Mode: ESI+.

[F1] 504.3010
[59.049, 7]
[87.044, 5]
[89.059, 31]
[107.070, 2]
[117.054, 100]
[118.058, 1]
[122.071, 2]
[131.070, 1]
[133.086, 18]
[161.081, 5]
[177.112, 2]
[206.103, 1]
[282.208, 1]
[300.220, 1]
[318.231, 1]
Likely COC(=O)COCCOCCOCCOCCOCCOCCOCCOCCOCCO (C21H42O12, [M+NH4]+). Eluted at 435 s.
Candidates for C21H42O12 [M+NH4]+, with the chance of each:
COC(=O)COCCOCCOCCOCCOCCOCCOCCOCCOCCO, p=0.79
something else, p=0.21
Peak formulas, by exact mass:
161.081: C7H13O4+
133.086: C6H13O3+ (piece *CCOCCOCCO)
117.054: C5H9O3+
89.059: C4H9O2+ (piece *CCOCCO)
87.044: C4H7O2+
59.049: C3H7O+

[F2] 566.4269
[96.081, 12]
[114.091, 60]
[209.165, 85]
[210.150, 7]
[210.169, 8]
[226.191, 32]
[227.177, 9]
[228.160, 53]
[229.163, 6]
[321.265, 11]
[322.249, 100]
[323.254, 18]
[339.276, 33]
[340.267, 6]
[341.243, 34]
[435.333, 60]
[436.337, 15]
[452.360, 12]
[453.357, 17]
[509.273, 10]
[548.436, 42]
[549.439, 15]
Best ion formula, uncertain: C30H56N5O5+. Eluted at 436 s.
Candidates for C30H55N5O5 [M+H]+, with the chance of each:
O=C1CCCCCNC(=O)CCCCCNC(=O)CCCCCNC(=O)CCCCCNC(=O)CCCCCN1, p=0.11
N#CCCCCCNC(=O)CCCCCNC(=O)CCCCCNC(=O)CCCCCNC(=O)CCCCCO (in silico), p=0.07
something else, p=0.82
Peak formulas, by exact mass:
453.357: C27H49O5+
452.360: C24H46N5O3+
435.333: C24H43N4O3+
341.243: C18H33N2O4+
339.276: C18H35N4O2+
322.249: C18H32N3O2+
321.265: C18H33N4O+
228.160: C12H22NO3+
226.191: C12H24N3O+
209.165: C12H21N2O+
114.091: C6H12NO+
96.081: C6H10N+

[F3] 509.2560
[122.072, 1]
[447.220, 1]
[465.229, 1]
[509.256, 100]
The ion is C21H42NaO12+. This ion alone may not settle the call. Eluted at 437 s.
Peak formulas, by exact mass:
509.256: C21H42NaO12+ precursor
447.220: C19H36NaO10+ (loss of C2H6O2)
122.072: C8H10O+•

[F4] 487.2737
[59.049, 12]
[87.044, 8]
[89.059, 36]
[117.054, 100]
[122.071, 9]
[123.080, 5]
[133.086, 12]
Tentatively COC(=O)COCCOCCOCCOCCOCCOCCOCCOCCOCCO (C21H42O12, [M+H]+). Eluted at 443 s.
Candidates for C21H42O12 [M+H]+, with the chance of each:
COC(=O)COCCOCCOCCOCCOCCOCCOCCOCCOCCO, p=0.62
O=C(O)CCOCCOCCOCCOCCOCCOCCOCCOCCOCCO, p=0.07
something else, p=0.31
Peak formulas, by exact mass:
133.086: C6H13O3+
123.080: C8H11O+
117.054: C5H9O3+
89.059: C4H9O2+
87.044: C4H7O2+
59.049: C3H7O+

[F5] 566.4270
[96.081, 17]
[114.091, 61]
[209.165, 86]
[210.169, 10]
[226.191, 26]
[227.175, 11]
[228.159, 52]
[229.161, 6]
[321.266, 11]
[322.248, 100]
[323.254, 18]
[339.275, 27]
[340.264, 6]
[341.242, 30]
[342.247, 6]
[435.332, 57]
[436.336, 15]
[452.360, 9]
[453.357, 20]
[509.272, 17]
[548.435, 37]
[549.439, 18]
Best ion formula, uncertain: C30H56N5O5+. Eluted at 444 s.
Candidates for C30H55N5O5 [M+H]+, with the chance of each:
O=C1CCCCCNC(=O)CCCCCNC(=O)CCCCCNC(=O)CCCCCNC(=O)CCCCCN1, p=0.11
N#CCCCCCNC(=O)CCCCCNC(=O)CCCCCNC(=O)CCCCCNC(=O)CCCCCO (in silico), p=0.07
something else, p=0.82
Peak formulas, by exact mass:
453.357: C27H49O5+
435.332: C24H43N4O3+
341.242: C16H31N5O3+•
339.275: C18H35N4O2+
322.248: C18H32N3O2+
321.266: C20H35NO2+•
228.159: C12H22NO3+
227.175: C12H23N2O2+
226.191: C12H24N3O+
209.165: C12H21N2O+
114.091: C6H12NO+
96.081: C6H10N+

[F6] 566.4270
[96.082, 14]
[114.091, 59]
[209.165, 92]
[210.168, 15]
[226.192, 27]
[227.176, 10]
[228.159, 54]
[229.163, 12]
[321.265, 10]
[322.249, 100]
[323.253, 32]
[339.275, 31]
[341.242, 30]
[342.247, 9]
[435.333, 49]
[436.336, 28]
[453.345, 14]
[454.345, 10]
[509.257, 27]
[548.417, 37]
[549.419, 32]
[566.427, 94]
Best ion formula, uncertain: C30H56N5O5+. Eluted at 454 s.
Candidates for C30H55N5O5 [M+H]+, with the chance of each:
O=C1CCCCCNC(=O)CCCCCNC(=O)CCCCCNC(=O)CCCCCNC(=O)CCCCCN1, p=0.11
N#CCCCCCNC(=O)CCCCCNC(=O)CCCCCNC(=O)CCCCCNC(=O)CCCCCO (in silico), p=0.07
something else, p=0.82
Peak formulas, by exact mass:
566.427: C30H56N5O5+ precursor
548.417: C30H54N5O4+ (loss of H2O)
435.333: C24H43N4O3+
341.242: C16H31N5O3+•
339.275: C18H35N4O2+
322.249: C18H32N3O2+
321.265: C18H33N4O+
228.159: C12H22NO3+
227.176: C12H23N2O2+
226.192: C12H24N3O+
209.165: C12H21N2O+
114.091: C6H12NO+

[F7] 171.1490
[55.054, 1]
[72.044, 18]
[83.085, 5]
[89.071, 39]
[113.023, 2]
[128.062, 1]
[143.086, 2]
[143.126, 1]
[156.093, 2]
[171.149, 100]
Likely formula C9H18N2O ([M+H]+, ion C9H19N2O+). Eluted at 457 s.
Candidates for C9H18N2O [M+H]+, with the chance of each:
3-Cyclohexyl-1,1-dimethylurea, CN(C)C(=O)NC1CCCCC1, p=0.28
something else, p=0.72
Peak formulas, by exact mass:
171.149: C9H19N2O+ precursor
89.071: C3H9N2O+ (loss of C6H10)
83.085: C6H11+ (loss of C3H8N2O)
72.044: C3H6NO+ (loss of C6H13N)

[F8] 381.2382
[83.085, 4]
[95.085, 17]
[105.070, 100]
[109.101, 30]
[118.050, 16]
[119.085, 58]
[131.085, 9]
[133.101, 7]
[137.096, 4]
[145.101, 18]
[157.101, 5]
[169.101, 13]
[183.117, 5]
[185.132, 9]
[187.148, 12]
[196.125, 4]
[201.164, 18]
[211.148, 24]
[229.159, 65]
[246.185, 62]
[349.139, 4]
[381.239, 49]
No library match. Tentative formulas, best first: C20H33N2O5+ (90% of fragment height). If right, neutral C20H32N2O5, [M+H]+. If C20H33N2O5+: main product ions: 246.185 C16H24NO+, 229.159 C16H21O+, 201.164 C15H21+, 187.148 C14H19+, 185.132 C14H17+, 183.117 C14H15+, 169.101 C13H13+, 157.101 C12H13+, 145.101 C11H13+, 133.101 C10H13+, 131.085 C10H11+, 119.085 C9H11+, 118.050 C4H8NO3+, 109.101 C8H13+, 105.070 C8H9+, 95.085 C7H11+, 83.085 C6H11+. Eluted at 458 s.

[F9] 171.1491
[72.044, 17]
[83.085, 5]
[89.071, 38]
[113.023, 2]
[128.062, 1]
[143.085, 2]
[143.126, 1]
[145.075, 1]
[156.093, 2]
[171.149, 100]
Likely formula C9H18N2O ([M+H]+, ion C9H19N2O+). Eluted at 459 s.
Candidates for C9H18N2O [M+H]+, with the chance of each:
3-Cyclohexyl-1,1-dimethylurea, CN(C)C(=O)NC1CCCCC1, p=0.28
something else, p=0.72
Peak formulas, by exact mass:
171.149: C9H19N2O+ precursor
89.071: C3H9N2O+ (loss of C6H10)
83.085: C6H11+ (loss of C3H8N2O)
72.044: C3H6NO+ (loss of C6H13N)

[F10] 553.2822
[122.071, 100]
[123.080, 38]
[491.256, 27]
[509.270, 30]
The ion is C23H46NaO13+. This ion alone may not settle the call. Eluted at 460 s.

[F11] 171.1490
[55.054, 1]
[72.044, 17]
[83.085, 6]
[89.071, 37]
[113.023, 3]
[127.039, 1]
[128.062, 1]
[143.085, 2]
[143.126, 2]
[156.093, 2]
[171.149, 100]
Likely formula C9H18N2O ([M+H]+, ion C9H19N2O+). Eluted at 467 s.
Candidates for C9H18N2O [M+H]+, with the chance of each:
3-Cyclohexyl-1,1-dimethylurea, CN(C)C(=O)NC1CCCCC1, p=0.28
something else, p=0.72
Peak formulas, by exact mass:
171.149: C9H19N2O+ precursor
89.071: C3H9N2O+ (loss of C6H10)
83.085: C6H11+ (loss of C3H8N2O)
72.044: C3H6NO+ (loss of C6H13N)

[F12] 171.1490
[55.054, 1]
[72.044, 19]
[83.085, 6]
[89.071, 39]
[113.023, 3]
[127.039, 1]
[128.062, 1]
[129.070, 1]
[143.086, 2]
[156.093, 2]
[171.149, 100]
Likely formula C9H18N2O ([M+H]+, ion C9H19N2O+). Eluted at 476 s.
Candidates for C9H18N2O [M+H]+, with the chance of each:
3-Cyclohexyl-1,1-dimethylurea, CN(C)C(=O)NC1CCCCC1, p=0.28
something else, p=0.72
Peak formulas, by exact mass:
171.149: C9H19N2O+ precursor
89.071: C3H9N2O+ (loss of C6H10)
83.085: C6H11+ (loss of C3H8N2O)
72.044: C3H6NO+ (loss of C6H13N)

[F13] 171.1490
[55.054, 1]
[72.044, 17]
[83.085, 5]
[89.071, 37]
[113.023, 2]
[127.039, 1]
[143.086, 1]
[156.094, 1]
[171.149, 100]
Likely formula C9H18N2O ([M+H]+, ion C9H19N2O+). Eluted at 476 s.
Candidates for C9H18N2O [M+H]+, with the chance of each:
3-Cyclohexyl-1,1-dimethylurea, CN(C)C(=O)NC1CCCCC1, p=0.28
something else, p=0.72
Peak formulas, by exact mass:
171.149: C9H19N2O+ precursor
89.071: C3H9N2O+ (loss of C6H10)
83.085: C6H11+ (loss of C3H8N2O)
72.044: C3H6NO+ (loss of C6H13N)

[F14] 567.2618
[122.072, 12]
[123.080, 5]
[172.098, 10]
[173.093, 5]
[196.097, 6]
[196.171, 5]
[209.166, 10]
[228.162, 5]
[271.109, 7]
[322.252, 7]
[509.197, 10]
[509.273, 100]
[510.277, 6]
The ion is C23H44NaO14+. This ion alone may not settle the call. Eluted at 477 s.

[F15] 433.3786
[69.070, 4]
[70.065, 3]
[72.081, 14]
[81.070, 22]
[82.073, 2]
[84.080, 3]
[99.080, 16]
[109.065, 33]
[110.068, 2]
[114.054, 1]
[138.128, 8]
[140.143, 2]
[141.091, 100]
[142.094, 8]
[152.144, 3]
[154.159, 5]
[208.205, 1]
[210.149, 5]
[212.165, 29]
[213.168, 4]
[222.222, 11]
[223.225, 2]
Best ion formula, uncertain: C27H49N2O2+. Eluted at 481 s.
Peak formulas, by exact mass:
222.222: C15H28N+
212.165: C12H22NO2+
210.149: C12H20NO2+
154.159: C10H20N+
141.091: C8H13O2+
138.128: C9H16N+
109.065: C7H9O+
99.080: C6H11O+
81.070: C6H9+
72.081: C4H10N+

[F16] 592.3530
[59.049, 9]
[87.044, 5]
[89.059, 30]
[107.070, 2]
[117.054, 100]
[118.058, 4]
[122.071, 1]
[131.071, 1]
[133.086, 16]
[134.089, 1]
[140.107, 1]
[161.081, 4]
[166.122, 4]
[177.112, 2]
Likely COC(=O)COCCOCCOCCOCCOCCOCCOCCOCCOCCOCCOCCO (C25H50O14, [M+NH4]+). Eluted at 483 s.
Candidates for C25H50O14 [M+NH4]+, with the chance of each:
COC(=O)COCCOCCOCCOCCOCCOCCOCCOCCOCCOCCOCCO, p=0.73
something else, p=0.27
Peak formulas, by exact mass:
166.122: C10H16NO+
161.081: C7H13O4+
133.086: C6H13O3+ (piece *CCOCCOCCO)
117.054: C5H9O3+
89.059: C4H9O2+ (piece *CCOCCO)
87.044: C4H7O2+
59.049: C3H7O+

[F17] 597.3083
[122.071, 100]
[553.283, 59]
The ion is C25H50NaO14+. This ion alone may not settle the call. Eluted at 484 s.

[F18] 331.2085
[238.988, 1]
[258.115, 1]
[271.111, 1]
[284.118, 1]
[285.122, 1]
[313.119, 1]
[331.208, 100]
The ion is C15H32NaO6+. This ion alone may not settle the call. Eluted at 488 s.

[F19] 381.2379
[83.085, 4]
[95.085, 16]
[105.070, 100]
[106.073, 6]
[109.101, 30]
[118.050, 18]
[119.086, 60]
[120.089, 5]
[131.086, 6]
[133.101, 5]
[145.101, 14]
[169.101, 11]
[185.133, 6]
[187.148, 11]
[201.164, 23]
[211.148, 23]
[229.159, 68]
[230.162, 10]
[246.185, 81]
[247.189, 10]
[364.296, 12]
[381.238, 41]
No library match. Tentative formulas, best first: C20H33N2O5+ (87% of fragment height). If right, neutral C20H32N2O5, [M+H]+. If C20H33N2O5+: fragment formulas: 246.185 C16H24NO+, 229.159 C16H21O+, 201.164 C15H21+, 187.148 C14H19+, 185.133 C14H17+, 169.101 C13H13+, 145.101 C11H13+, 133.101 C10H13+, 131.086 C10H11+, 119.086 C9H11+, 118.050 C4H8NO3+, 109.101 C8H13+, 105.070 C8H9+, 95.085 C7H11+, 83.085 C6H11+. Eluted at 497 s.

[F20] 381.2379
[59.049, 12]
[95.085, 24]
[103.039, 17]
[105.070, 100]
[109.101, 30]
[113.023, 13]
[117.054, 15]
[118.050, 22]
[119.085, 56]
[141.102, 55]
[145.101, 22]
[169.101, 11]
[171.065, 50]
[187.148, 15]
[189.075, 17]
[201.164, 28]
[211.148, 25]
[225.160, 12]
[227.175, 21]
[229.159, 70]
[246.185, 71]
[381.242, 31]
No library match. Tentative formulas, best first: C20H33N2O5+ (92% of fragment height). If right, neutral C20H32N2O5, [M+H]+. If C20H33N2O5+: peaks explained: 246.185 C16H24NO+, 229.159 C16H21O+, 227.175 C12H23N2O2+, 225.160 C12H21N2O2+, 201.164 C15H21+, 189.075 C8H13O5+, 187.148 C14H19+, 171.065 C8H11O4+, 169.101 C13H13+, 145.101 C11H13+, 141.102 C7H13N2O+, 119.085 C9H11+, 118.050 C4H8NO3+, 117.054 C5H9O3+, 113.023 C5H5O3+, 109.101 C8H13+, 105.070 C8H9+, 103.039 C4H7O3+, 95.085 C7H11+, 59.049 C3H7O+. Eluted at 499 s.

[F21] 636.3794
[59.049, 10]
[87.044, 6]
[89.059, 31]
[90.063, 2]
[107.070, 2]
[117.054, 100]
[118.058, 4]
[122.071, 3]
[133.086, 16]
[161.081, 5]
Likely COC(=O)COCCOCCOCCOCCOCCOCCOCCOCCOCCOCCOCCOCCO (C27H54O15, [M+NH4]+). Likely class: Carboxylic acids and derivatives. Eluted at 502 s.
Candidates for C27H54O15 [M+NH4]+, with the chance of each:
COC(=O)COCCOCCOCCOCCOCCOCCOCCOCCOCCOCCOCCOCCO, p=0.74
O=C(O)CCOCCOCCOCCOCCOCCOCCOCCOCCOCCOCCOCCOCCO, p=0.06
something else, p=0.20
Peak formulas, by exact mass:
161.081: C7H13O4+
133.086: C6H13O3+ (piece *CCOCCOCCO)
117.054: C5H9O3+
89.059: C4H9O2+ (piece *CCOCCO)
87.044: C4H7O2+
59.049: C3H7O+

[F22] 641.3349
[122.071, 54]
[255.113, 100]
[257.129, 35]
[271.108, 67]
The ion is C27H54NaO15+. This ion alone may not settle the call. Eluted at 504 s.

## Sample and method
Source given for the study: environmental samples
Acquired on: Q Exactive
Preparation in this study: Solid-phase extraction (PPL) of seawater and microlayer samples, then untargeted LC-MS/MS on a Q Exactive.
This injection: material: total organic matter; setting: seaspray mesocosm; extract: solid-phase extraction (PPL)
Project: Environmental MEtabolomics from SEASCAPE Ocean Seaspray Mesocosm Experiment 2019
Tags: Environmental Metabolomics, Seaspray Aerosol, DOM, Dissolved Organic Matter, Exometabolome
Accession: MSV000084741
